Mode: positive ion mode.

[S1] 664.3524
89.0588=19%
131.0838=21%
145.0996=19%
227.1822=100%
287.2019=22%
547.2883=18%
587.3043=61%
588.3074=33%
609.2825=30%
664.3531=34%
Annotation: Best ion formula, uncertain: C31H54NO14+. This ion alone may not settle the call. Retention time: 346 s.

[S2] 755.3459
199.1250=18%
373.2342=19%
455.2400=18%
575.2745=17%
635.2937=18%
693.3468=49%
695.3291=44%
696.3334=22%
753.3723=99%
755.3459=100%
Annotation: Best ion formula, uncertain: C35H56NaO16+. This ion alone may not settle the call. Retention time: 346 s.

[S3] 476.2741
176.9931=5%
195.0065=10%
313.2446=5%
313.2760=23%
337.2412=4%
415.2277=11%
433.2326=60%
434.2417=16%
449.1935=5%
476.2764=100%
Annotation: Probably LPE 16:0, C21H44NO7P, as [M+Na]+. Estimated probability 0.74. Retention time: 347 s.
Assigned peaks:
  476.2764 precursor
  433.2326 C19H39NaO7P+
  176.9931 C3H7NaO5P+

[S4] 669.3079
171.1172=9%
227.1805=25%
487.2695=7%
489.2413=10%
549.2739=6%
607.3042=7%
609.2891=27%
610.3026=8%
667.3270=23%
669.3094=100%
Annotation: Best ion formula, uncertain: C31H50NaO14+. A better scan would help confirm this. Retention time: 348 s.

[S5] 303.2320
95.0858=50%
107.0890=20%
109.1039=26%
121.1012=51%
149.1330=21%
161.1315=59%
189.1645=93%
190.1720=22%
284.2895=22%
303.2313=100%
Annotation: Composition C20H31O2+; not identified further. Retention time: 349 s.

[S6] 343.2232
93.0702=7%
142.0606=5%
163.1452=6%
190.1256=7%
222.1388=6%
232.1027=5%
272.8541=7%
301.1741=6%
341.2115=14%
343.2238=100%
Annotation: Small ions: 142.0606 C5H8N3O2+, 93.0702 C7H9+. Retention time: 350 s.

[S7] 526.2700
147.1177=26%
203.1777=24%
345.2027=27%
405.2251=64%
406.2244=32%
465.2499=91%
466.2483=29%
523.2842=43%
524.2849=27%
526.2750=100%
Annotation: Losses from the precursor: C2H4O2 to 466.2483. Retention time: 351 s.

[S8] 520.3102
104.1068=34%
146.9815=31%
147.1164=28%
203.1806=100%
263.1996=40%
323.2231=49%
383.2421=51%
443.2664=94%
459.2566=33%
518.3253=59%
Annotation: Composition C25H46NO10+; not identified further. A better scan would help confirm this. Retention time: 352 s.

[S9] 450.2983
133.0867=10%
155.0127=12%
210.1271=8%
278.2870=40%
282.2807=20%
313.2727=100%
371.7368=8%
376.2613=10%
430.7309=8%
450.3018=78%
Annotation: Not annotated. Retention time: 352 s.

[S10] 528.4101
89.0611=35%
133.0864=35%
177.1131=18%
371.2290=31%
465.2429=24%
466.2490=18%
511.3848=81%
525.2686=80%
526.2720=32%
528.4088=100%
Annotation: Best ion formula, uncertain: C26H58NO9+. A better scan would help confirm this. Retention time: 354 s.

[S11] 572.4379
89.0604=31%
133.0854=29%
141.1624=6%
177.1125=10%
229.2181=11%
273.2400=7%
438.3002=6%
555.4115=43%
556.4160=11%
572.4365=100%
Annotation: Ion C28H62NO10+, likely [M+NH4]+ of C28H58O10; structure open. Estimated probability 0.74. Retention time: 354 s.
Assigned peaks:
  572.4365 precursor
  555.4115 C28H59O10+
  177.1125 C8H17O4+
  89.0604 C4H9O2+
Chance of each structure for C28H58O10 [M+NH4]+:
  CCCCCCCCCCOCCOCCOCCOCCOCCOCCOCCOCCOCCO (22%)
  none of these (78%)

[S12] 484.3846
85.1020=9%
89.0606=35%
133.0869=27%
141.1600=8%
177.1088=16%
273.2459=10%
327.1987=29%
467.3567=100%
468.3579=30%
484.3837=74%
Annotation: Best ion formula, uncertain: C24H54NO8+. A better scan would help confirm this. Estimated probability 0.73. Retention time: 356 s.
Assigned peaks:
  484.3837 precursor
  467.3567 C24H51O8+
  327.1987 C14H31O8+
Chance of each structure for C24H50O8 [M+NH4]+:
  CCCCCCCCCCOCCOCCOCCOCCOCCOCCOCCO (27%)
  CCCCCCCCCCC(O)COCCOCCOCCOCCOCCOCCO (4%)
  none of these (69%)

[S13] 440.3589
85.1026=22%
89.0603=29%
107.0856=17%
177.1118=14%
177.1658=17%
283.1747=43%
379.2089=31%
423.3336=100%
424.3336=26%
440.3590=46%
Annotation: Best ion formula, uncertain: C22H50NO7+. A better scan would help confirm this. Retention time: 356 s.

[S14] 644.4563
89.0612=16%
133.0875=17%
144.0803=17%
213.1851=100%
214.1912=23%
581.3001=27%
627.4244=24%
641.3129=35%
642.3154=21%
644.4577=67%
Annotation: Composition C31H66NO12+; not identified further. A better scan would help confirm this. Retention time: 357 s.

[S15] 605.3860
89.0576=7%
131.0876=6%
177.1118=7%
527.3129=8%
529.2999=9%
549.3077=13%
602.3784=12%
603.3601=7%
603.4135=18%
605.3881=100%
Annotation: Composition C29H58NaO11+; not identified further. This ion alone may not settle the call. Retention time: 357 s.

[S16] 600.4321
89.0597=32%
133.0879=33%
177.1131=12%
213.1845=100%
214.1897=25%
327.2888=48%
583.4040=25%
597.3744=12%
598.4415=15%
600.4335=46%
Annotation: Composition C29H62NO11+; not identified further. A better scan would help confirm this. Estimated probability 0.95. Retention time: 357 s.
Assigned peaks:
  600.4335 precursor
  583.4040 C29H59O11+
  327.2888 C20H39O3+
  213.1845 C13H25O2+
  89.0597 C4H9O2+

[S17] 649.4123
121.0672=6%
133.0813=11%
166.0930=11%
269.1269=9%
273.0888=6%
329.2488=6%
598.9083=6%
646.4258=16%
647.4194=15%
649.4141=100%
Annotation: Best ion formula, uncertain: C31H62NaO12+. This ion alone may not settle the call. Retention time: 358 s.

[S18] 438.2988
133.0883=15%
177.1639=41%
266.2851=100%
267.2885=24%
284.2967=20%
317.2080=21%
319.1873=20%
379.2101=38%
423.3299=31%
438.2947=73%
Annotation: Probably LPE O-16:1, C21H44NO6P, as [M+H]+. Estimated probability 0.80. Retention time: 358 s.
Assigned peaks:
  438.2947 precursor
  266.2851 C18H36N+
  177.1639 C13H21+

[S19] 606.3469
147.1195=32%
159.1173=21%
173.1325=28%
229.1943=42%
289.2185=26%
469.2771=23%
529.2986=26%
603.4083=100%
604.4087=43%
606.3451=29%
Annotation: Best ion formula, uncertain: C29H52NO12+. A better scan would help confirm this. Retention time: 360 s.

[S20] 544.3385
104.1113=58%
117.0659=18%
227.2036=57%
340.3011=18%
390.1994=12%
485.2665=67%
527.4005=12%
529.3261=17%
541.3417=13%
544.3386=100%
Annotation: Best ion formula, uncertain: C26H52NNaO7P+. Retention time: 360 s.

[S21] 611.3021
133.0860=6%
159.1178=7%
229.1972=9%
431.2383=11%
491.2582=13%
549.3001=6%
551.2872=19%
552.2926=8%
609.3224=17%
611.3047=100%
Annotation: Best ion formula, uncertain: C29H48NaO12+. A better scan would help confirm this. Retention time: 362 s.

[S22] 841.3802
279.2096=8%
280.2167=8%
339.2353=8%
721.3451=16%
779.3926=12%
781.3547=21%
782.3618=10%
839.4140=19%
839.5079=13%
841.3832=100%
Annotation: Best ion formula, uncertain: C39H62NaO18+. This ion alone may not settle the call. Retention time: 362 s.

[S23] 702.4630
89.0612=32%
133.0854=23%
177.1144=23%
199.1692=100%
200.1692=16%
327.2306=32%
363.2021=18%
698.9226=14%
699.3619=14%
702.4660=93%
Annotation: Best ion formula, uncertain: C33H68NO14+. Estimated probability 0.55. Retention time: 363 s.
Assigned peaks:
  702.4660 precursor
  363.2021 C17H31O8+
  327.2306 C22H31O2+
  199.1692 C12H23O2+
  177.1144 C11H15NO+•

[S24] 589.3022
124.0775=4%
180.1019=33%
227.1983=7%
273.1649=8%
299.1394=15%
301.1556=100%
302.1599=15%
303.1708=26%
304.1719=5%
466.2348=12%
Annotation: Ion C33H41N4O6+, likely [M+H]+ of C33H40N4O6; structure open. Likely class: Tetrapyrroles and derivatives. Estimated probability 0.94. Retention time: 363 s.
Assigned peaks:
  303.1708 C17H23N2O3+
  301.1556 C17H21N2O3+
  299.1394 C17H19N2O3+
  273.1649 C21H21+
  180.1019 C10H14NO2+
Chance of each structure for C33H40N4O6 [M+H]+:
  C=CC1=C(C)C(Cc2[nH]c(Cc3[nH]c(CC4NC(=O)C(C)=C4C=C)c(C)c3CCC(=O)O)c(CCC(=O)O)c2C)NC1=O (30%)
  C=CC1=C(C)C(Cc2[nH]c(Cc3[nH]c(CC4NC(=O)C(C=C)=C4C)c(C)c3CCC(=O)O)c(CCC(=O)O)c2C)NC1=O (in silico) (3%)
  none of these (67%)

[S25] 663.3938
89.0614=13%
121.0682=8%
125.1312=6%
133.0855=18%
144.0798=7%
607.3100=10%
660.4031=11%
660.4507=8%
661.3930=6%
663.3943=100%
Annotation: Best ion formula, uncertain: C33H59O13+. A better scan would help confirm this. Retention time: 364 s.

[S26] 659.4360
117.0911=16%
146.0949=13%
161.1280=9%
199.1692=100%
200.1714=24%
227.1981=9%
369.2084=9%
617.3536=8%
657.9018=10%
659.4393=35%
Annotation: Small ions: 117.0911 C6H13O2+. Retention time: 364 s.

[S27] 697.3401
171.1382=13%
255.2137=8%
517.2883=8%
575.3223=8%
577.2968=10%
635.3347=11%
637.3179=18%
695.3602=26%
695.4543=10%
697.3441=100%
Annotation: Best ion formula, uncertain: C33H54NaO14+. A better scan would help confirm this. Retention time: 364 s.

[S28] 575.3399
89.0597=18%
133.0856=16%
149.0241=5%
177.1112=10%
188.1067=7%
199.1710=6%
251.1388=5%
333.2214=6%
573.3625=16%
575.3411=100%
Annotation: Small ions: 89.0597 C4H9O2+. Possible markers: 89.0597 (polyethylene glycol unit). Retention time: 365 s.

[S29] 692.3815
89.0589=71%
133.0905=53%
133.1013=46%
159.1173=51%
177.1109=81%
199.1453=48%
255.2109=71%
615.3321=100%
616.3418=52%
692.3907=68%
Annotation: Small ions: 159.1173 C12H15+, 89.0589 C4H9O2+. Possible markers: 89.0589 (polyethylene glycol unit). Retention time: 365 s.

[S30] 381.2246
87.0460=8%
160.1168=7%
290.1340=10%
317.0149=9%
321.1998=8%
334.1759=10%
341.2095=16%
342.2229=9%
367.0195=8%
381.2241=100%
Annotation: Best ion formula, uncertain: C19H34NaO6+. A better scan would help confirm this. Retention time: 366 s.

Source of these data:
Organism or sample type: Homo sapiens
MS platform: maXis impact HD
Preparation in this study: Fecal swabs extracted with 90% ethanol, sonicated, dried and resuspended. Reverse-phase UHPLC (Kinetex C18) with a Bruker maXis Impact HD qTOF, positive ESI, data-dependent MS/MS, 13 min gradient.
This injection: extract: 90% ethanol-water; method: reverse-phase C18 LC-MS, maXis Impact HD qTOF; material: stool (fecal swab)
Data set: American Gut Phase 1 - Metabolomics
Keywords: human, stool, fecal, metabolome
